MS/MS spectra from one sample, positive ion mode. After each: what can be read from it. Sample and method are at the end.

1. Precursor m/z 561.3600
peakList = {70.0656: (444, "C4H8N+"), 72.0811: (204, "C4H10N+"), 84.0447: (83, "C4H6NO+"), 84.0809: (78, "C5H10N+"), 86.0967: (787, "C5H12N+"), 110.0716: 72, 116.0709: (74, "C5H10NO2+"), 120.0810: (221, "C8H10N+"), 126.0221: (999, "C2H8NO3S+"), 128.0174: (49, "C5H6NOS+"), 129.1022: 138, 147.1166: (44, "C11H15+"), 159.0924: (52, "C10H11N2+"), 159.1171: (54, "C12H15+"), 173.1309: 58, 185.1648: (44, "C10H21N2O+"), 192.1024: (263, "C11H14NO2+"), 208.0641: (47, "C7H14NO4S+"), 229.1568: 52, 263.1394: (70, "C14H19N2O3+"), 305.1880: 55, 319.2429: (145, "C16H35N2O2S+"), 337.2533: (215, "C16H37N2O3S+"), 355.2630: 76, 462.2682: (236, "C26H40NO4S+"), 463.2764: 51, 480.2795: (425, "C26H42NO5S+"), 481.2819: 74, 492.4073: 48, 561.3525: (65, "C28H53N2O7S+ precursor")}
Assignment: Tentative composition C28H53N2O7S+. Likely class: Steroids and steroid derivatives. RT = 3.7 min.
Possible structures for C28H49NO7S [M+NH4]+ (probability): 0.10 CCC1C(O)C2C3CCC(C(C)CCC(=O)NCCS(=O)(=O)O)C3(C)CC(O)C2C2(C)CCC(O)CC12; 0.06 COC1(OC)CCC2(C)C(CC(O)C3C2CCC2(C)C(C(C)CCC(=O)NCCS(=O)(=O)O)CCC32)C1 (in silico); 0.84 not listed

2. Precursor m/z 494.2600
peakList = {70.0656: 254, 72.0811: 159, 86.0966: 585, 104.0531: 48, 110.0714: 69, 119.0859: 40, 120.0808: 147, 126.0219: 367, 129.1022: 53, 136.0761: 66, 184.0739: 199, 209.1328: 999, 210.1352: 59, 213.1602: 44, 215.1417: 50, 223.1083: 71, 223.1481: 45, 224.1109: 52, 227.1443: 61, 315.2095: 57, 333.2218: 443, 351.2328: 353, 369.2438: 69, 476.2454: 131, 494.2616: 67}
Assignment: Small ions: 136.0761 C8H10NO+, 120.0808 C8H10N+, 110.0714 C5H8N3+, 86.0966 C5H12N+, 72.0811 C4H10N+, 70.0656 C4H8N+. Often a marker: 70.0656 (proline immonium); isomers are possible. RT = 3.7 min

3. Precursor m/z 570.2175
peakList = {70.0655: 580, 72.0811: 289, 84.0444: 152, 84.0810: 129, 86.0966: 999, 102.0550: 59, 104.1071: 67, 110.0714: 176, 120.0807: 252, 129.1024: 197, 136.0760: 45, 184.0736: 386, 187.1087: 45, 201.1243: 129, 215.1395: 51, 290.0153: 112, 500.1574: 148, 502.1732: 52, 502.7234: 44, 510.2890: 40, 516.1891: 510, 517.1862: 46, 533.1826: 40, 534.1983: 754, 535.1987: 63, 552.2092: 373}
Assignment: Precursor loses H2O to 552.2092, 2 H2O to 534.1983. Small ions: 120.0807 C8H10N+, 110.0714 C5H8N3+, 104.1071 C5H14NO+, 102.0550 C4H8NO2+, 86.0966 C5H12N+, 84.0810 C5H10N+, 84.0444 C4H6NO+, 72.0811 C4H10N+, 70.0655 C4H8N+. Often a marker: 120.0807 (phenylalanine immonium), 110.0714 (histidine immonium), 84.0444 (glutamate or glutamine fragment); isomers are possible. RT = 3.7 min

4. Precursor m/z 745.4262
peakList = {70.0655: (335, "C4H8N+"), 72.0812: (105, "C4H10N+"), 86.0966: (999, "C5H12N+"), 87.0999: 51, 120.0811: (93, "C8H10N+"), 130.0650: (138, "C9H8N+"), 141.1027: (88, "C7H13N2O+"), 144.0808: (96, "C10H10N+"), 155.1179: (68, "C8H15N2O+"), 159.0920: (478, "C10H11N2+"), 170.0605: (111, "C11H8NO+"), 173.1282: (91, "C8H17N2O2+"), 184.0723: (81, "C7H10N3O3+"), 187.0867: (187, "C11H11N2O+"), 198.1289: (44, "C14H16N+"), 200.1437: (160, "C14H18N+"), 201.1235: (63, "C9H17N2O3+"), 202.0824: (120, "C7H12N3O4+"), 210.1278: (46, "C15H16N+"), 227.1555: (130, "C15H19N2+"), 229.1552: (43, "C11H21N2O3+"), 245.1855: (92, "C12H25N2O3+"), 255.1496: (333, "C16H19N2O+"), 269.1610: 195, 272.1761: (542, "C16H22N3O+"), 273.1797: 55, 283.1446: (47, "C17H19N2O2+"), 287.1724: 112, 297.1557: 247, 300.1710: (132, "C17H22N3O2+"), 312.1717: (43, "C18H22N3O2+"), 315.1665: 201, 369.1921: 47, 446.2614: (56, "C19H36N5O7+"), 483.2344: 82, 596.3187: (48, "C30H42N7O6+")}
Assignment: Tentative composition C36H57N8O9+. RT = 3.7 min

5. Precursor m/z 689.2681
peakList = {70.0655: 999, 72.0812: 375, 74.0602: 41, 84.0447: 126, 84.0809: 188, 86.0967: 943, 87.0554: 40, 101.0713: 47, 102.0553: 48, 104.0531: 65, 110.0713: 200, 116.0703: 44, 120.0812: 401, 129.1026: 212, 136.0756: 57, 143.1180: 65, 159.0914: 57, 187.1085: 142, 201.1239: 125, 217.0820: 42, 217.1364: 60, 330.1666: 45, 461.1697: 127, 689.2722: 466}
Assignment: Small ions: 159.0914 C10H11N2+, 143.1180 C7H15N2O+, 120.0812 C8H10N+, 110.0713 C5H8N3+, 86.0967 C5H12N+, 84.0809 C5H10N+, 84.0447 C4H6NO+, 72.0812 C4H10N+, 70.0655 C4H8N+. Often a marker: 120.0812 (phenylalanine immonium), 110.0713 (histidine immonium), 86.0967 (leucine or isoleucine immonium); isomers are possible. RT = 3.6 min

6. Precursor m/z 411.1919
peakList = {86.0966: (44, "C5H12N+"), 89.1075: (41, "C4H13N2+"), 145.0286: (227, "C9H5O2+"), 147.0442: (353, "C9H7O2+ coumaroyl acylium"), 177.0549: (999, "C10H9O3+ feruloyl acylium"), 178.0583: 47, 218.1179: (56, "C13H16NO2+"), 235.1445: (241, "C13H19N2O2+"), 265.1548: (183, "C14H21N2O3+")}
Assignment: [M+H]+ of C23H26N2O5, probably COc1cc(C=CC(=O)NCCCCNC(=O)C=Cc2ccc(O)cc2)ccc1O. Likely class: Cinnamic acids and derivatives. RT = 3.7 min.
Possible structures for C23H26N2O5 [M+H]+ (probability): 0.72 COc1cc(C=CC(=O)NCCCCNC(=O)C=Cc2ccc(O)cc2)ccc1O; 0.04 Coumaroyl feruloylputrescine, COc1cc(C=CC(=O)N(CCCCN)C(=O)C=Cc2ccc(O)cc2)ccc1O; 0.24 not listed

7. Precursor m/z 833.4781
peakList = {70.0656: (377, "C4H8N+"), 72.0812: (709, "C4H10N+"), 84.0448: (50, "C4H6NO+"), 84.0814: (49, "C5H10N+"), 86.0967: (999, "C5H12N+"), 87.0557: (71, "C3H7N2O+"), 87.0997: 44, 110.0716: (52, "C5H8N3+"), 120.0809: (756, "C8H10N+"), 141.1024: (82, "C7H13N2O+"), 155.0824: (60, "C7H11N2O2+"), 169.0979: (195, "C8H13N2O2+"), 186.1238: (309, "C8H16N3O2+"), 214.1196: (211, "C9H16N3O3+"), 215.1394: (150, "C10H19N2O3+"), 215.2067: 45, 219.1498: (749, "C13H19N2O+"), 226.0828: (70, "C9H12N3O4+"), 233.1658: (233, "C14H21N2O+"), 243.1333: 255, 244.0937: 222, 247.1445: (740, "C14H19N2O2+"), 261.1603: (167, "C15H21N2O2+"), 273.1964: (46, "C17H25N2O+"), 287.2110: 51, 313.1885: 42, 343.1618: 81, 357.1770: 71, 360.2283: (81, "C20H30N3O3+"), 390.2067: (71, "C25H28NO3+"), 411.2253: 47, 558.2880: (58, "C23H40N7O9+"), 603.3131: 46, 685.3651: 52}
Assignment: Likely formula C40H64N8O11 ([M+H]+, ion C40H65N8O11+). RT = 3.7 min

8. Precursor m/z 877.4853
peakList = {70.0656: (999, "C4H8N+"), 72.0810: (391, "C4H10N+"), 84.0447: (53, "C4H6NO+"), 86.0967: (596, "C5H12N+"), 101.0709: (51, "C4H9N2O+"), 110.0715: (57, "C5H8N3+"), 120.0811: (72, "C8H10N+"), 122.8453: 44, 125.0711: (293, "C6H9N2O+"), 136.0758: (302, "C8H10NO+"), 146.9513: 42, 159.0921: (190, "C10H11N2+"), 161.1198: 44, 185.1655: (370, "C10H21N2O+"), 213.1605: (551, "C11H21N2O2+"), 215.1394: (168, "C10H19N2O3+"), 227.1034: 62, 229.1556: (49, "C11H21N2O3+"), 256.1451: (221, "C15H18N3O+"), 284.1390: (438, "C16H18N3O2+"), 289.1180: (93, "C15H17N2O4+"), 291.0943: 60, 295.1654: (65, "C15H23N2O4+"), 306.1451: (63, "C15H20N3O4+"), 312.2279: (190, "C16H30N3O3+"), 385.1878: 87, 403.1991: 609, 588.6195: 46}
Assignment: Tentatively Spinorphin, CC(C)CC(N)C(=O)NC(C(=O)NC(C(=O)NC(Cc1ccc(O)cc1)C(=O)N1CCCC1C(=O)NC(Cc1c[nH]c2ccccc12)C(=O)NC(C(=O)O)C(C)O)C(C)C)C(C)C or a related isomer (C45H64N8O10, [M+H]+). This scan alone may not settle the call. RT = 3.6 min.
Possible structures for C45H64N8O10 [M+H]+ (probability): 0.65 Spinorphin, CC(C)CC(N)C(=O)NC(C(=O)NC(C(=O)NC(Cc1ccc(O)cc1)C(=O)N1CCCC1C(=O)NC(Cc1c[nH]c2ccccc12)C(=O)NC(C(=O)O)C(C)O)C(C)C)C(C)C; 0.35 not listed

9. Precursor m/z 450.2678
peakList = {70.0655: (76, "C4H8N+"), 81.0701: (105, "C6H9+"), 86.0966: (95, "C5H12N+"), 93.0700: (123, "C7H9+"), 95.0857: (95, "C7H11+"), 105.0701: (99, "C8H9+"), 107.0858: (123, "C8H11+"), 109.1014: (81, "C8H13+"), 119.0856: (116, "C9H11+"), 121.1014: (123, "C9H13+"), 126.0222: (673, "C2H8NO3S+"), 133.1013: (163, "C10H13+"), 135.1170: (590, "C10H15+"), 145.1014: (81, "C11H13+"), 147.1171: (781, "C11H15+"), 149.1328: (357, "C11H17+"), 159.1172: (87, "C12H15+"), 161.1328: (999, "C12H17+"), 162.1361: 53, 163.1119: (117, "C11H15O+"), 163.1482: (56, "C12H19+"), 173.1324: (49, "C13H17+"), 175.1122: (81, "C12H15O+"), 175.1485: (115, "C13H19+"), 177.1277: (302, "C12H17O+"), 187.1483: (104, "C14H19+"), 189.1268: (67, "C13H17O+"), 199.1491: (50, "C15H19+"), 201.1641: (148, "C15H21+"), 208.0642: (210, "C7H14NO4S+"), 288.1262: (85, "C13H22NO4S+"), 302.1427: (119, "C14H24NO4S+"), 307.2417: (140, "C23H31+"), 314.1424: (50, "C15H24NO4S+"), 325.2527: (273, "C23H33O+"), 450.2676: (678, "C25H40NO4S+ precursor")}
Assignment: Tentatively CC(CC(=O)NCCS(=O)(=O)O)C1CCC2C3C(O)CC4CC(O)CCC4(C)C3CCC12C or a related isomer (C25H43NO6S, [M+H-2H2O]+). Likely class: Steroids and steroid derivatives. RT = 3.7 min

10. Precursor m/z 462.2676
peakList = {81.0701: (115, "C6H9+"), 85.0650: (72, "C5H9O+"), 93.0700: (62, "C7H9+"), 95.0856: (82, "C7H11+"), 105.0700: (96, "C8H9+"), 107.0857: (73, "C8H11+"), 109.1013: (62, "C8H13+"), 119.0857: (91, "C9H11+"), 121.1013: (80, "C9H13+"), 126.0221: (999, "C2H8NO3S+"), 131.0857: (74, "C10H11+"), 133.1014: (116, "C10H13+"), 135.1169: (57, "C10H15+"), 145.1014: (122, "C11H13+"), 147.1171: (163, "C11H15+"), 149.1328: (59, "C11H17+"), 157.1015: (82, "C12H13+"), 159.1171: (358, "C12H15+"), 161.1327: (285, "C12H17+"), 171.1170: (65, "C13H15+"), 173.1329: (110, "C13H17+"), 175.1120: (75, "C12H15O+"), 175.1484: (119, "C13H19+"), 185.1327: (170, "C14H17+"), 199.1484: (236, "C15H19+"), 208.0641: (275, "C7H14NO4S+"), 209.1328: (129, "C16H17+"), 211.1484: (72, "C16H19+"), 213.1640: (187, "C16H21+"), 223.1485: (86, "C17H19+"), 227.1436: (97, "C16H19O+"), 227.1795: (71, "C17H23+"), 241.1589: (57, "C17H21O+"), 319.2423: (285, "C24H31+"), 337.2528: (457, "C24H33O+"), 462.2679: (601, "C26H40NO4S+ precursor")}
Assignment: Tentative composition C26H40NO4S+. RT = 3.7 min

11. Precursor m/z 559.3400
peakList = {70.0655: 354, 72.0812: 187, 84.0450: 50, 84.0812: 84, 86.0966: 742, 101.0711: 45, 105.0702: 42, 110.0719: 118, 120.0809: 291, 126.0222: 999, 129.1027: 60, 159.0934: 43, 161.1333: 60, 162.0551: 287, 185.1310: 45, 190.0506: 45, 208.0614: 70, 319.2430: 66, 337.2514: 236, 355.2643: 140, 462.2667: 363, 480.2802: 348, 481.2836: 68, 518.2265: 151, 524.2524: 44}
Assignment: Small ions: 161.1333 C12H17+, 120.0809 C8H10N+, 86.0966 C5H12N+, 84.0812 C5H10N+, 84.0450 C4H6NO+, 72.0812 C4H10N+, 70.0655 C4H8N+. Often a marker: 120.0809 (phenylalanine immonium), 86.0966 (leucine or isoleucine immonium), 70.0655 (proline immonium); isomers are possible. RT = 3.7 min

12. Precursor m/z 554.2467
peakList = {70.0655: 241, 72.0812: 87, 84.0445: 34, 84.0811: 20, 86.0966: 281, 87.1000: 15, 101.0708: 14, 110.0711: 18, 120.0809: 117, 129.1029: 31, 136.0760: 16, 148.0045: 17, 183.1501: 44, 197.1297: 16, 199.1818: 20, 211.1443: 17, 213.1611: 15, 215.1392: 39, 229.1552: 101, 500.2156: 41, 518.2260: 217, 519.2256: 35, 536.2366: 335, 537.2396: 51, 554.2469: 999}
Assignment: Precursor loses H2O to 536.2366, 2 H2O to 518.2260, 3 H2O to 500.2156. Small ions: 120.0809 C8H10N+, 110.0711 C5H8N3+, 86.0966 C5H12N+, 84.0811 C5H10N+, 84.0445 C4H6NO+, 72.0812 C4H10N+, 70.0655 C4H8N+. Often a marker: 120.0809 (phenylalanine immonium), 86.0966 (leucine or isoleucine immonium), 70.0655 (proline immonium); isomers are possible. Tentative formulas, best first: C27H37N3NaO8+ 0.48. RT = 3.7 min

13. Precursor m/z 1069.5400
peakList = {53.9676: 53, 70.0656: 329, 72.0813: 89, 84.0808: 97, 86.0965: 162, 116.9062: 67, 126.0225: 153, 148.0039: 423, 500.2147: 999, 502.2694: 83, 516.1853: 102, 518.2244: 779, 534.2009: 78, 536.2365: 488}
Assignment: Small ions: 86.0965 C5H12N+, 84.0808 C5H10N+, 72.0813 C4H10N+, 70.0656 C4H8N+. Often a marker: 86.0965 (leucine or isoleucine immonium), 70.0656 (proline immonium); isomers are possible. RT = 3.7 min

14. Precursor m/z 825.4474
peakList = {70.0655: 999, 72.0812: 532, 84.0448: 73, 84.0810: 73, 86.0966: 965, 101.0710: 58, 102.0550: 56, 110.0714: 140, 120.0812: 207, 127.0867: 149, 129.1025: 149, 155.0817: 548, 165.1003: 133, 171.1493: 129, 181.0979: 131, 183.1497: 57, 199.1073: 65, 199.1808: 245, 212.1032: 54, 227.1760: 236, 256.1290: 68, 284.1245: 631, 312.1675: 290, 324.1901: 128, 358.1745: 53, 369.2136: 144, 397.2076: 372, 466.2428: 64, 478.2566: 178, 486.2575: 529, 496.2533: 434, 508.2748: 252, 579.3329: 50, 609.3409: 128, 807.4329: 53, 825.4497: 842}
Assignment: Small ions: 171.1493 C9H19N2O+, 155.0817 C7H11N2O2+, 127.0867 C6H11N2O+, 120.0812 C8H10N+, 110.0714 C5H8N3+, 102.0550 C4H8NO2+, 101.0710 C4H9N2O+, 86.0966 C5H12N+, 84.0810 C5H10N+, 84.0448 C4H6NO+, 72.0812 C4H10N+, 70.0655 C4H8N+. Often a marker: 120.0812 (phenylalanine immonium), 86.0966 (leucine or isoleucine immonium), 70.0655 (proline immonium); isomers are possible. RT = 3.6 min

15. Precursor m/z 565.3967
peakList = {55.0807: 12, 70.0656: (228, "C4H8N+"), 72.0813: (109, "C4H10N+"), 84.0447: (30, "C4H6NO+"), 84.0807: (13, "C5H10N+"), 86.0967: (284, "C5H12N+"), 87.0556: (13, "C3H7N2O+"), 87.1003: 12, 88.0396: (19, "C3H6NO2+"), 91.9261: 16, 102.0553: (23, "C4H8NO2+"), 110.0715: (65, "C5H8N3+"), 112.0872: (63, "C5H10N3+"), 114.1033: (13, "C5H12N3+"), 115.0867: (27, "C5H11N2O+"), 116.0704: (107, "C5H10NO2+"), 120.0810: (93, "C8H10N+"), 129.1026: 25, 130.0979: (17, "C5H12N3O+"), 136.0759: (13, "C8H10NO+"), 143.1189: (17, "C7H15N2O+"), 158.0928: (191, "C6H12N3O2+"), 159.0922: (18, "C10H11N2+"), 159.1172: (18, "C12H15+"), 175.1196: (189, "C6H15N4O2+"), 201.1228: (14, "C9H17N2O3+"), 348.9270: 16, 371.7041: 14, 398.4706: 14, 444.4228: 14, 512.3519: 19, 519.2545: 17, 565.3972: (999, "C30H53N4O6+ precursor")}
Assignment: Tentatively Arg-CA, CC(CCC(=O)NC(CCCNC(=N)N)C(=O)O)C1CCC2C3C(O)CC4CC(O)CCC4(C)C3CC(O)C12C or a related isomer (C30H52N4O6, [M+H]+). Likely class: Steroids and steroid derivatives. RT = 3.7 min

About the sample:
Organism: Mus musculus
Instrument: Q Exactive
Study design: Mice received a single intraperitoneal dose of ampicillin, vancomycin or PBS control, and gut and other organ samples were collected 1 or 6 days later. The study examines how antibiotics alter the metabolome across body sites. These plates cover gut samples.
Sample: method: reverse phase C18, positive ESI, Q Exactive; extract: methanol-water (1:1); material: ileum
Dataset: ABX 3D Mouse Plates 1-16
